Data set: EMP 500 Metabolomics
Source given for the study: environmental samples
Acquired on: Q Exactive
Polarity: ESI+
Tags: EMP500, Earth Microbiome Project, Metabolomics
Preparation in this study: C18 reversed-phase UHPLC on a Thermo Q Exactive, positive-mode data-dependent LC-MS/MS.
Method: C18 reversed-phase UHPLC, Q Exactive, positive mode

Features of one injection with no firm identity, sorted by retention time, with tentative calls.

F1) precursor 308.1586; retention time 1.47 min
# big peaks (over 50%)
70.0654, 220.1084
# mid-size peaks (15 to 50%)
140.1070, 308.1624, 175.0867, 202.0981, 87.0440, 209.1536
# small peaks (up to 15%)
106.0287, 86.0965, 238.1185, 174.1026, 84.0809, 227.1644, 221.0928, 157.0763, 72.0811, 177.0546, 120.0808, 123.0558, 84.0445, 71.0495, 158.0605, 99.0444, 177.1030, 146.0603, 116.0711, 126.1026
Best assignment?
C15H22N3O4+; most likely C15H21N3O4 as [M+H]+. No structure assigned.
Fragment ions: m/z 70.0654 C4H8N+ | m/z 71.0495 C4H7O+ | m/z 72.0811 C4H10N+ | m/z 84.0445 C4H6NO+ | m/z 84.0809 C5H10N+ | m/z 86.0965 C5H12N+ | m/z 87.0440 C4H7O2+ | m/z 99.0444 C5H7O2+ | m/z 106.0287 C6H4NO+ | m/z 116.0711 C5H10NO2+ | m/z 120.0808 C8H10N+ | m/z 123.0558 C6H7N2O+ | m/z 126.1026 C6H12N3+ | m/z 140.1070 C8H14NO+ | m/z 146.0603 C9H8NO+ | m/z 157.0763 C10H9N2+ | m/z 158.0605 C10H8NO+ | m/z 174.1026 C10H12N3+ | m/z 175.0867 C10H11N2O+ | m/z 177.0546 C10H9O3+ | m/z 177.1030 C10H13N2O+ | m/z 202.0981 C11H12N3O+ | m/z 209.1536 C13H21O2+ (C2HN3O2 lost) | m/z 220.1084 C11H14N3O2+ (C4H8O2 lost) | m/z 221.0928 C11H13N2O3+ (C4H9NO lost) | m/z 238.1185 C11H16N3O3+ (C4H6O lost) | m/z 308.1624 C15H22N3O4+ precursor

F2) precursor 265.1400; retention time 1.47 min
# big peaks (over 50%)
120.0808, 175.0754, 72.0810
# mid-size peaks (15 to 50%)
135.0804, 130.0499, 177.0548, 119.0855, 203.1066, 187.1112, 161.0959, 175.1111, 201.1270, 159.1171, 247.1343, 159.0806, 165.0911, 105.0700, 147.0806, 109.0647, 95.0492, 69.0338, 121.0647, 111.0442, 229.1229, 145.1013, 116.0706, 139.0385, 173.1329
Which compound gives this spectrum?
Low-mass fragments fit 130.0499 C5H8NO3+, 116.0706 C5H10NO2+, 111.0442 C6H7O2+, 95.0492 C6H7O+, 72.0810 C4H10N+, 69.0338 C4H5O+. Formula: undetermined. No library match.

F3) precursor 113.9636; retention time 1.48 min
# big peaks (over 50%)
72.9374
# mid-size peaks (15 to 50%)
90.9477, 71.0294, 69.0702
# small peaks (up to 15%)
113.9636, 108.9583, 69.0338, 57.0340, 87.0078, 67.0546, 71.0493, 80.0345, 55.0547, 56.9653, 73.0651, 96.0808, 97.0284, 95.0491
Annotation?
Probably not a sample metabolite as such: iron adduct ion, FeC2H4NO+.

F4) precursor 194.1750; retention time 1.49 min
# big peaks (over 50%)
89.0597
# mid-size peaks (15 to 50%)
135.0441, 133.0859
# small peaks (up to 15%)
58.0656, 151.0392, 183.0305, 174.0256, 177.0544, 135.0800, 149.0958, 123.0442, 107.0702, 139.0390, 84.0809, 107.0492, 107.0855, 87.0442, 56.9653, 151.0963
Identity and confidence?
Best ion formula, uncertain: C9H24NO3+. The call may need more than this one scan.
Fragment ions: m/z 87.0442 C4H7O2+ | m/z 89.0597 C4H9O2+ | m/z 107.0702 C4H11O3+ (C5H13N lost)

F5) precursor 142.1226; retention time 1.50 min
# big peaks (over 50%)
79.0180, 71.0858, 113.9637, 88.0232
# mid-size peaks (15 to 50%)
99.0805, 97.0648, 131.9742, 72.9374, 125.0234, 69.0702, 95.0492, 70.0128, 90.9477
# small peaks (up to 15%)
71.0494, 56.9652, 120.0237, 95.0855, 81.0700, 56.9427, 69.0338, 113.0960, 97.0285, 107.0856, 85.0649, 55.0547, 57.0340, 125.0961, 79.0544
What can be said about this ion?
Ion formula C8H16NO+; adduct and structure open. Possibly formed in the source. Much of the strong signal is not assigned to this ion.

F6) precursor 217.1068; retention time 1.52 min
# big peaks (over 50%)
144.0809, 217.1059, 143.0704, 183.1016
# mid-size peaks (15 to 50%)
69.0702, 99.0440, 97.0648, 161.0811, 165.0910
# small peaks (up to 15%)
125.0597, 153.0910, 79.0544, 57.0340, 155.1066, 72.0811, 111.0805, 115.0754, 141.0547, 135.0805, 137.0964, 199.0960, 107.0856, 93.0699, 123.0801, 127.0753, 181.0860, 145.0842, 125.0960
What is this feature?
C10H17O5+; most likely C10H16O5 as [M+H]+. No structure assigned.
Fragment ions: m/z 57.0340 C3H5O+ | m/z 69.0702 C5H9+ | m/z 79.0544 C6H7+ | m/z 93.0699 C7H9+ | m/z 97.0648 C6H9O+ | m/z 99.0440 C5H7O2+ | m/z 107.0856 C8H11+ | m/z 111.0805 C7H11O+ | m/z 115.0754 C6H11O2+ | m/z 123.0801 C8H11O+ (C2H6O4 lost) | m/z 125.0597 C7H9O2+ (C3H8O3 lost) | m/z 125.0960 C8H13O+ (C2H4O4 lost) | m/z 127.0753 C7H11O2+ (C3H6O3 lost) | m/z 135.0805 C9H11O+ (CH6O4 lost) | m/z 137.0964 C9H13O+ (CH4O4 lost) | m/z 141.0547 C7H9O3+ (C3H8O2 lost) | m/z 143.0704 C7H11O3+ (C3H6O2 lost) | m/z 153.0910 C9H13O2+ (CH2O2 + H2O lost) | m/z 155.1066 C9H15O2+ (CH2O3 lost) | m/z 161.0811 C7H13O4+ (C3H4O lost) | m/z 181.0860 C10H13O3+ (2 H2O lost) | m/z 199.0960 C10H15O4+ (H2O lost) | m/z 217.1059 C10H17O5+ precursor

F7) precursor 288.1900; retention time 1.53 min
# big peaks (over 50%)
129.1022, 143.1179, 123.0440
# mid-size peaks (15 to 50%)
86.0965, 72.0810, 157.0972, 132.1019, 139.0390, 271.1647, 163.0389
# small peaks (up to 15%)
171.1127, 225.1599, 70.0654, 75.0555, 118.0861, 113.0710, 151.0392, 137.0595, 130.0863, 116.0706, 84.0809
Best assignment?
C13H26N3O4+; most likely C13H25N3O4 as [M+H]+. No structure assigned.
Fragment ions: m/z 70.0654 C4H8N+ | m/z 72.0810 C4H10N+ | m/z 75.0555 C2H7N2O+ | m/z 84.0809 C5H10N+ | m/z 86.0965 C5H12N+ | m/z 113.0710 C5H9N2O+ | m/z 116.0706 C5H10NO2+ | m/z 118.0861 C5H12NO2+ | m/z 123.0440 C7H7O2+ | m/z 129.1022 C6H13N2O+ | m/z 130.0863 C6H12NO2+ | m/z 132.1019 C6H14NO2+ | m/z 137.0595 C8H9O2+ | m/z 139.0390 C7H7O3+ | m/z 143.1179 C7H15N2O+ | m/z 151.0392 C8H7O3+ | m/z 157.0972 C7H13N2O2+ | m/z 171.1127 C8H15N2O2+ | m/z 225.1599 C12H21N2O2+ (CH5NO2 lost) | m/z 271.1647 C13H23N2O4+ (NH3 lost)

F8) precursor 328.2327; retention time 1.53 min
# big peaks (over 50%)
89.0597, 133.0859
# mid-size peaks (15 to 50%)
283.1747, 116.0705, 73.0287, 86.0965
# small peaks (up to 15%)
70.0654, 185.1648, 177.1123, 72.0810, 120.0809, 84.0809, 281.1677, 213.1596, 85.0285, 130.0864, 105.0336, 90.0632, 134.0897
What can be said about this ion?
Best ion formula, uncertain: C14H34NO7+.
Fragment ions: m/z 73.0287 C3H5O2+ | m/z 85.0285 C4H5O2+ | m/z 89.0597 C4H9O2+ | m/z 105.0336 C7H5O+ | m/z 133.0859 C6H13O3+ | m/z 177.1123 C8H17O4+ | m/z 283.1747 C12H27O7+ (C2H7N lost)

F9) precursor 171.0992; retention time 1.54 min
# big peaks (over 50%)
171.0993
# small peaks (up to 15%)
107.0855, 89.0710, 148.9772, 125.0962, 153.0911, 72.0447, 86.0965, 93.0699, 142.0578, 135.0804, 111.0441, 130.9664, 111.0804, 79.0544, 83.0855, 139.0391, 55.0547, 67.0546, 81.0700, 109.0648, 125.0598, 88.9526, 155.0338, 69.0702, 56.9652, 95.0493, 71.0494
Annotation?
Low-mass fragments fit 125.0598 C7H9O2+, 111.0441 C6H7O2+, 95.0493 C6H7O+. Formula: undetermined. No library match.

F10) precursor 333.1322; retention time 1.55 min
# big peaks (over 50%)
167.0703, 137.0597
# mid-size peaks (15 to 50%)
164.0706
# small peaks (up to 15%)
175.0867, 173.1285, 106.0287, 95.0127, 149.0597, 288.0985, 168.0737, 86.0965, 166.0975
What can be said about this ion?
Best ion formula, uncertain: C18H21O6+. This scan alone may not settle the call.
Fragment ions: m/z 95.0127 C5H3O2+ | m/z 137.0597 C8H9O2+ | m/z 149.0597 C9H9O2+ | m/z 167.0703 C9H11O3+

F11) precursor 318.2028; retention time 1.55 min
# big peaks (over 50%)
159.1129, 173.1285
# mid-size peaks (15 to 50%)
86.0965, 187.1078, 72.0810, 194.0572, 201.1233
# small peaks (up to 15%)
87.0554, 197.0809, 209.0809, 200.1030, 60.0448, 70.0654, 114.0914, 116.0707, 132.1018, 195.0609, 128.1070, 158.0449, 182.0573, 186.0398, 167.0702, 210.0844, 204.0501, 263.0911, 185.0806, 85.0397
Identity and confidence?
[M+H]+ of C14H27N3O5; a weak lead is Ser-Val-Leu, CC(C)CC(NC(=O)C(NC(=O)C(N)CO)C(C)C)C(=O)O or something close to it. Likely class: Carboxylic acids and derivatives.
Fragment ions: m/z 60.0448 C2H6NO+ | m/z 70.0654 C4H8N+ | m/z 72.0810 C4H10N+ | m/z 85.0397 C3H5N2O+ | m/z 86.0965 C5H12N+ | m/z 87.0554 C3H7N2O+ | m/z 114.0914 C6H12NO+ | m/z 116.0707 C5H10NO2+ | m/z 128.1070 C7H14NO+ | m/z 132.1018 C6H14NO2+ | m/z 158.0449 C6H8NO4+ | m/z 159.1129 C7H15N2O2+ | m/z 167.0702 C9H11O3+ | m/z 173.1285 C8H17N2O2+ | m/z 185.0806 C9H13O4+ | m/z 187.1078 C8H15N2O3+ | m/z 200.1030 C8H14N3O3+ | m/z 201.1233 C9H17N2O3+
Possible structures for C14H27N3O5 [M+H]+ (probability): Ser-Val-Ile, CCC(C)C(NC(=O)C(NC(=O)C(N)CO)C(C)C)C(=O)O, p=20% | Ser-Val-Leu, CC(C)CC(NC(=O)C(NC(=O)C(N)CO)C(C)C)C(=O)O, p=15% | Ser-Leu-Val, CC(C)CC(NC(=O)C(N)CO)C(=O)NC(C(=O)O)C(C)C, p=7% | not listed, p=58%

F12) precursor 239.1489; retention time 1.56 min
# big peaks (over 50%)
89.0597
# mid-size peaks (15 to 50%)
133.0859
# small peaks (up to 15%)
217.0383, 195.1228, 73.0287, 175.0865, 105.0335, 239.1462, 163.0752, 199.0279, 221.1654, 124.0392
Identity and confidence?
[M+H]+ of C10H22O6; a weak lead is pentaethylene glycol, OCCOCCOCCOCCOCCO or something close to it. Likely class: Organooxygen compounds.
Fragment ions: m/z 73.0287 C3H5O2+ | m/z 89.0597 C4H9O2+ | m/z 105.0335 C7H5O+ | m/z 133.0859 C6H13O3+ | m/z 195.1228 C8H19O5+ (C2H4O lost) | m/z 239.1462 C10H23O6+ precursor
Possible structures for C10H22O6 [M+H]+ (probability): pentaethylene glycol, OCCOCCOCCOCCOCCO, p=43% | not listed, p=57%

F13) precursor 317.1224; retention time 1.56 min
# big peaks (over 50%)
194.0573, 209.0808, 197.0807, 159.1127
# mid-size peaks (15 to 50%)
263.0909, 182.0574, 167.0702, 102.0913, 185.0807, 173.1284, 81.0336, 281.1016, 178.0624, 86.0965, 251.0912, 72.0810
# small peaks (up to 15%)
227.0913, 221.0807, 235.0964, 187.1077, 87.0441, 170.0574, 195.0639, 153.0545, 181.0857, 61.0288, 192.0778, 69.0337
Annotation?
Neutral losses: 2 H2O to 281.1016, 3 H2O to 263.0909, C5H8O4 to 185.0807. Low-mass fragments fit 87.0441 C4H7O2+, 86.0965 C5H12N+, 81.0336 C5H5O+, 72.0810 C4H10N+, 69.0337 C4H5O+, 61.0288 C2H5O2+. Formula: undetermined. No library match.

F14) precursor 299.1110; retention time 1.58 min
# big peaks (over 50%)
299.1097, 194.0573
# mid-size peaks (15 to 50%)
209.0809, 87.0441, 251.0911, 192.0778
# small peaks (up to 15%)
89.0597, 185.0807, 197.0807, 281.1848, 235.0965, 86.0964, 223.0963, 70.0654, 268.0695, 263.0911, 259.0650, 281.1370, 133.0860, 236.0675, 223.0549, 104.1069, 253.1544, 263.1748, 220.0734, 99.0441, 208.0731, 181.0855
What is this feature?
Neutral losses: CH5N to 268.0695, 2 H2O to 263.0911. Low-mass fragments fit 104.1069 C5H14NO+, 89.0597 C4H9O2+, 87.0441 C4H7O2+, 86.0964 C5H12N+, 70.0654 C4H8N+. Formula: undetermined. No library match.

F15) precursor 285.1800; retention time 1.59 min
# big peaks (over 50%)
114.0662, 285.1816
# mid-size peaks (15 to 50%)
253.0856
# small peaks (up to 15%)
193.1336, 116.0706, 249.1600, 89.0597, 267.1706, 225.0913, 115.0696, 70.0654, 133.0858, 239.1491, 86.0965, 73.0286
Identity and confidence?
Ion formula C14H25N2O4+; adduct and structure open. This scan alone may not settle the call.

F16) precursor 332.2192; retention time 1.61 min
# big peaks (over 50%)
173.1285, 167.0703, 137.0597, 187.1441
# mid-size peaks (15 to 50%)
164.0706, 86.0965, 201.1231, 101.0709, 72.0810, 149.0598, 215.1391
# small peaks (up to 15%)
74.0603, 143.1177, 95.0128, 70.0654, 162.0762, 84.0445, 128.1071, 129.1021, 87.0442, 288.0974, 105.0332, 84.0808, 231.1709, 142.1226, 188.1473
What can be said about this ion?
C15H30N3O5+; most likely C15H29N3O5 as [M+H]+. No structure assigned.
Fragment ions: m/z 70.0654 C4H8N+ | m/z 72.0810 C4H10N+ | m/z 74.0603 C3H8NO+ | m/z 84.0445 C4H6NO+ | m/z 84.0808 C5H10N+ | m/z 86.0965 C5H12N+ | m/z 87.0442 C4H7O2+ | m/z 95.0128 C5H3O2+ | m/z 101.0709 C4H9N2O+ | m/z 105.0332 C7H5O+ | m/z 128.1071 C7H14NO+ | m/z 129.1021 C6H13N2O+ | m/z 137.0597 C8H9O2+ | m/z 142.1226 C8H16NO+ | m/z 143.1177 C7H15N2O+ | m/z 149.0598 C9H9O2+ | m/z 162.0762 C6H12NO4+ | m/z 164.0706 C9H10NO2+ | m/z 167.0703 C9H11O3+ | m/z 173.1285 C8H17N2O2+ | m/z 187.1441 C9H19N2O2+ | m/z 201.1231 C9H17N2O3+ | m/z 215.1391 C10H19N2O3+ | m/z 231.1709 C11H23N2O3+
Possible structures for C15H29N3O5 [M+H]+ (probability): Thr-Val-Leu, CC(C)CC(NC(=O)C(NC(=O)C(N)C(C)O)C(C)C)C(=O)O, p=16% | Thr-Val-Ile, CCC(C)C(NC(=O)C(NC(=O)C(N)C(C)O)C(C)C)C(=O)O, p=9% | not listed, p=75%

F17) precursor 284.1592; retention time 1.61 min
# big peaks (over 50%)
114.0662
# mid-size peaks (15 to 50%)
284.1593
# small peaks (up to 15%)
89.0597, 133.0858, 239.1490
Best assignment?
Low-mass fragments fit 89.0597 C4H9O2+. Formula candidates: C13H22N3O4+ (score 0.46, explains 78%). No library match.

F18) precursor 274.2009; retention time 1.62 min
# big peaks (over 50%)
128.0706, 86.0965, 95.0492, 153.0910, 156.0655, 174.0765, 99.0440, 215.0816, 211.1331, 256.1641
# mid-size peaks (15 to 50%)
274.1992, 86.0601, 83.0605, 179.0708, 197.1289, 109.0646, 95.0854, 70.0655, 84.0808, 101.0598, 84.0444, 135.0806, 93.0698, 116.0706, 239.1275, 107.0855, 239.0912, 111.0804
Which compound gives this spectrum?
Best ion formula, uncertain: C14H28NO4+.
Fragment ions: m/z 70.0655 C4H8N+ | m/z 84.0444 C4H6NO+ | m/z 84.0808 C5H10N+ | m/z 86.0601 C4H8NO+ | m/z 86.0965 C5H12N+ | m/z 93.0698 C7H9+ | m/z 95.0492 C6H7O+ | m/z 95.0854 C7H11+ | m/z 99.0440 C5H7O2+ | m/z 101.0598 C5H9O2+ | m/z 107.0855 C8H11+ | m/z 109.0646 C7H9O+ | m/z 111.0804 C7H11O+ | m/z 116.0706 C5H10NO2+ | m/z 128.0706 C6H10NO2+ | m/z 135.0806 C9H11O+ | m/z 174.0765 C7H12NO4+ | m/z 211.1331 C12H19O3+ (C2H9NO lost) | m/z 274.1992 C14H28NO4+ precursor

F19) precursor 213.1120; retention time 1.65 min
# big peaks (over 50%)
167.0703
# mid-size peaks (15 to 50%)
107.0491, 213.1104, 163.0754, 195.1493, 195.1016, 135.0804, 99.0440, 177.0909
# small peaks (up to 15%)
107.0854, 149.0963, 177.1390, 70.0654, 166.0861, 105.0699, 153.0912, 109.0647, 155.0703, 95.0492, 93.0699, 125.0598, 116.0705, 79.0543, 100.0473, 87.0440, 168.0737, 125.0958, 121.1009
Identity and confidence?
Ion formula C11H17O4+; adduct and structure open. This scan alone may not settle the call.
Fragment ions: m/z 79.0543 C6H7+ | m/z 87.0440 C4H7O2+ | m/z 93.0699 C7H9+ | m/z 95.0492 C6H7O+ | m/z 99.0440 C5H7O2+ | m/z 105.0699 C8H9+ | m/z 107.0491 C7H7O+ | m/z 107.0854 C8H11+ | m/z 109.0647 C7H9O+ | m/z 121.1009 C9H13+ (C2H4O4 lost) | m/z 125.0598 C7H9O2+ (C4H8O2 lost) | m/z 125.0958 C8H13O+ (C3H4O3 lost) | m/z 135.0804 C9H11O+ (C2H6O3 lost) | m/z 149.0963 C10H13O+ (CH2O2 + H2O lost) | m/z 153.0912 C9H13O2+ (C2H4O2 lost) | m/z 155.0703 C8H11O3+ (C3H6O lost) | m/z 163.0754 C10H11O2+ (CH6O2 lost) | m/z 167.0703 C9H11O3+ (C2H6O lost) | m/z 177.0909 C11H13O2+ (2 H2O lost) | m/z 195.1016 C11H15O3+ (H2O lost) | m/z 213.1104 C11H17O4+ precursor
